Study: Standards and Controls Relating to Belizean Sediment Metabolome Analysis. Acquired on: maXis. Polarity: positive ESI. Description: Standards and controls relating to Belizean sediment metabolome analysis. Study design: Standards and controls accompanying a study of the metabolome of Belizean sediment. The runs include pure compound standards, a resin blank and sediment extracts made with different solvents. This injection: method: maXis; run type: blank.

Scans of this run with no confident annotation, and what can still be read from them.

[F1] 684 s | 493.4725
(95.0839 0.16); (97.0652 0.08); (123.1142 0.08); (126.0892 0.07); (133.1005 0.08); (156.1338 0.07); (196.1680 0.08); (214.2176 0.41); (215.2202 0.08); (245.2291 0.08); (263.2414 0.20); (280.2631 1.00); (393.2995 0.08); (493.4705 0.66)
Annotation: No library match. No confident formula. By mass alone: 133.1005 C10H13+.

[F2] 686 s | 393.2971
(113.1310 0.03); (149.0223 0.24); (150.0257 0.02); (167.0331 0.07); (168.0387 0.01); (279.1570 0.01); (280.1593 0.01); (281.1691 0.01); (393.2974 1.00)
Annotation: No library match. Ranked ion formulas (unconfirmed): C22H42NaO4+ (76% of fragment height). By mass alone: 113.1310 C8H17+.

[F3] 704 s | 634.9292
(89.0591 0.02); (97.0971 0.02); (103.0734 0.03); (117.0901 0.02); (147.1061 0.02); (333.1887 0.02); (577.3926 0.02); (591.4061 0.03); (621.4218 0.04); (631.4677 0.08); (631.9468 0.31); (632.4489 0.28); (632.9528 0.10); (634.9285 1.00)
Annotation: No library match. No confident formula. By mass alone: 117.0901 C6H13O2+, 89.0591 C4H9O2+.

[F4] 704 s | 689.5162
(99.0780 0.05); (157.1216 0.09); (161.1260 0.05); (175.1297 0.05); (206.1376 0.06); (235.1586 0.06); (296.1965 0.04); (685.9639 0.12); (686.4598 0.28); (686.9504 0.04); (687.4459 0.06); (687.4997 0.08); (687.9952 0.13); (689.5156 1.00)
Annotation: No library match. No confident formula. By mass alone: 157.1216 C9H17O2+.

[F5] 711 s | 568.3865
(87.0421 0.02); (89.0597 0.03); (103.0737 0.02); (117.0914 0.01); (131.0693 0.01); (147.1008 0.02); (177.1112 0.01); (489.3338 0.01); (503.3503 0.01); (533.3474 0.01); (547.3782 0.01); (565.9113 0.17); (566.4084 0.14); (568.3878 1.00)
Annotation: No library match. No confident formula. By mass alone: 147.1008 C7H15O3+, 131.0693 C6H11O3+, 89.0597 C4H9O2+. Possible markers: 89.0597 (polyethylene glycol unit).

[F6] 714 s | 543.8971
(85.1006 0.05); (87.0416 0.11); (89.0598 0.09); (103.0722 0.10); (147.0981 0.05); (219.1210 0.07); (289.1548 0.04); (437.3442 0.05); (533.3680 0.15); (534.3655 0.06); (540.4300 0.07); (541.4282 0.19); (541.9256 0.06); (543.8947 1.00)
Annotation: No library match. No confident formula. By mass alone: 89.0598 C4H9O2+, 85.1006 C6H13+. Possible markers: 89.0598 (polyethylene glycol unit).

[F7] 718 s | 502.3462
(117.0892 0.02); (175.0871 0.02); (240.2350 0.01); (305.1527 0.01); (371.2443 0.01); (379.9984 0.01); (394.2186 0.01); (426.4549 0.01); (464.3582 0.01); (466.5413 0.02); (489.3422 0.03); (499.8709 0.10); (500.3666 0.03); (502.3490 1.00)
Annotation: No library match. No confident formula.

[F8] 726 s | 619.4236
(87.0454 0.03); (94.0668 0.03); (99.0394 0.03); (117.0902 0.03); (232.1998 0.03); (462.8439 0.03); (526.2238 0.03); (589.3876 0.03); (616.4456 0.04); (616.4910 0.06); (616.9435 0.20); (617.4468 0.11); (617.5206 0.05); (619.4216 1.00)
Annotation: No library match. No confident formula. By mass alone: 117.0902 C6H13O2+.

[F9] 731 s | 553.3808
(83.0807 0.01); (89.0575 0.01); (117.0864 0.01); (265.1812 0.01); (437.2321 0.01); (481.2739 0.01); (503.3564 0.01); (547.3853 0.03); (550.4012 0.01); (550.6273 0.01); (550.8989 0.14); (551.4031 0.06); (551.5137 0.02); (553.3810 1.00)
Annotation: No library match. No confident formula.

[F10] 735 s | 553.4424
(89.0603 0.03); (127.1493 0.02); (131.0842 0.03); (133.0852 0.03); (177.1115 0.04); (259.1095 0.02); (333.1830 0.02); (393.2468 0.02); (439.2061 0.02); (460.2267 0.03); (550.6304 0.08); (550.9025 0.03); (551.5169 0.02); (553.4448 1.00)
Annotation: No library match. No confident formula. By mass alone: 133.0852 C6H13O3+, 131.0842 C10H11+. Possible markers: 133.0852 (polyethylene glycol unit).

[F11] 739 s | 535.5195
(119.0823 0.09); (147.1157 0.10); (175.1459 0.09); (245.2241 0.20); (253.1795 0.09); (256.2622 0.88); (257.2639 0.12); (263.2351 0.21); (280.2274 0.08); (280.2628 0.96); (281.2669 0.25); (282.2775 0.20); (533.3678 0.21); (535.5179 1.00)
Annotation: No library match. No confident formula. By mass alone: 147.1157 C11H15+.

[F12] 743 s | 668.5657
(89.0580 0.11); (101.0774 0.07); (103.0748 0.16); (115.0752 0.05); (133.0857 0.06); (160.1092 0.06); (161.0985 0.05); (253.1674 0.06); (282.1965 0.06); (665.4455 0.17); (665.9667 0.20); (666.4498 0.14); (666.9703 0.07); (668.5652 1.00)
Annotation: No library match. No confident formula. By mass alone: 133.0857 C6H13O3+, 115.0752 C6H11O2+, 103.0748 C5H11O2+. Possible markers: 133.0857 (polyethylene glycol unit).

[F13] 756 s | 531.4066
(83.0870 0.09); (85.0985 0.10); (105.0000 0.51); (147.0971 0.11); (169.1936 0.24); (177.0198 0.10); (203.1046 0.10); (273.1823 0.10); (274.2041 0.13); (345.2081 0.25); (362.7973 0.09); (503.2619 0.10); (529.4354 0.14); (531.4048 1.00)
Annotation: Tentative composition C30H59O5S+.

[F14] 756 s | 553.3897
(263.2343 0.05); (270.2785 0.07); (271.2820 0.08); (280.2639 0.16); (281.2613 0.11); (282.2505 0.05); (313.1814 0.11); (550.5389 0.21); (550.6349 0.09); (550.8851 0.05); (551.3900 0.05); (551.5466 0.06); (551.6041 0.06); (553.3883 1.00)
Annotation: Tentative composition C30H58NaO5S+. Another ion of the same compound would help confirm this.

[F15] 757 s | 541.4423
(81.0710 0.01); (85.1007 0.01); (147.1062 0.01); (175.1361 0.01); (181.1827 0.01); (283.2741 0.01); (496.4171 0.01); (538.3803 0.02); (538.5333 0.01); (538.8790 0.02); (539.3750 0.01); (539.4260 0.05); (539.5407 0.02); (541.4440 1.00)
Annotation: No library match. No confident formula. Mass differences fit CH3NO to 496.4171. By mass alone: 85.1007 C6H13+.

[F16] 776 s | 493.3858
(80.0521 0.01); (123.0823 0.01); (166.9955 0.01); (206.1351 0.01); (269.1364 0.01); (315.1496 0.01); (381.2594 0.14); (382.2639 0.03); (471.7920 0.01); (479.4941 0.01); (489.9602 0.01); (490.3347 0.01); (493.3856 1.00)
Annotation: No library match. Ranked ion formulas (unconfirmed): C30H53O5+ (36% of fragment height).

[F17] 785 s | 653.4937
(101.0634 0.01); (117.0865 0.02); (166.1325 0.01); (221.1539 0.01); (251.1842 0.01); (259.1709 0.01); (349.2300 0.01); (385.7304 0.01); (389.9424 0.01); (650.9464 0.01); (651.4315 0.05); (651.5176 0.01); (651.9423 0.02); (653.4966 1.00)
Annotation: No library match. No confident formula. By mass alone: 166.1325 C9H16N3+.

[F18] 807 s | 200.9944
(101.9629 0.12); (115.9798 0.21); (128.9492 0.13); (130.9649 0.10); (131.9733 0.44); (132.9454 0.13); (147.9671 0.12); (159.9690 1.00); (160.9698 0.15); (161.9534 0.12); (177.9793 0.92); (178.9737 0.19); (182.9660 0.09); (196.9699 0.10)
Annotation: Reads as inorganic or metal-containing ion.

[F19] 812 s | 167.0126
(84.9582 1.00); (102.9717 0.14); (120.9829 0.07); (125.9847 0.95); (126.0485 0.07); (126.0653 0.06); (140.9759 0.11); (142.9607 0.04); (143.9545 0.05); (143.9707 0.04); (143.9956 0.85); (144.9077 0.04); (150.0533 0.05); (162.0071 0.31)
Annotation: Reads as inorganic or metal-containing ion.

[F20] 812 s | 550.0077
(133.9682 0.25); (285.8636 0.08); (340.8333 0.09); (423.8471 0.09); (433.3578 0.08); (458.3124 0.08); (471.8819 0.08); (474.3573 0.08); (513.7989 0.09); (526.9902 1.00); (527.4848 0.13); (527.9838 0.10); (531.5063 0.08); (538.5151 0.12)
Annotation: Reads as inorganic or metal-containing ion.

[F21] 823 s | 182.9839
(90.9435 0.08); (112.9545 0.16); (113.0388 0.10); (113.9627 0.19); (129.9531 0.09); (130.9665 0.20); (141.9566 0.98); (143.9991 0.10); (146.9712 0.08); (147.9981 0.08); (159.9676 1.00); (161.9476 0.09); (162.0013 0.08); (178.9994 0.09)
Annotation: Reads as inorganic or metal-containing ion.

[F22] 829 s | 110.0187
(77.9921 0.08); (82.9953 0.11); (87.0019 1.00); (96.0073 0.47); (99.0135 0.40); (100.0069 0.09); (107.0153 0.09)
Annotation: Probably not a sample metabolite as such: magnesium adduct ion, MgC2H7O2Na+.

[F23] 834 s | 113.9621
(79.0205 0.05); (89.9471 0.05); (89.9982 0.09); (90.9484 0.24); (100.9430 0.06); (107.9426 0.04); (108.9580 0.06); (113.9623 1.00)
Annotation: Reads as inorganic or metal-containing ion.

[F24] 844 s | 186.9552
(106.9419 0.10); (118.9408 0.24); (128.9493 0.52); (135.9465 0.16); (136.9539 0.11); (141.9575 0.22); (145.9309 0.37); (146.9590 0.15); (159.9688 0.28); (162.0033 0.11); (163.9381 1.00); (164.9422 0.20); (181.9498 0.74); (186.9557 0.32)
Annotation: Reads as inorganic or metal-containing ion.

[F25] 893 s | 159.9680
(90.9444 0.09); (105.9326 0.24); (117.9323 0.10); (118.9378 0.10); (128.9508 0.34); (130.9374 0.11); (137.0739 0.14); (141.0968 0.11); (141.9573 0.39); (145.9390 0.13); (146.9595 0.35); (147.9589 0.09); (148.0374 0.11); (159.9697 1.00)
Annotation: Reads as inorganic or metal-containing ion.
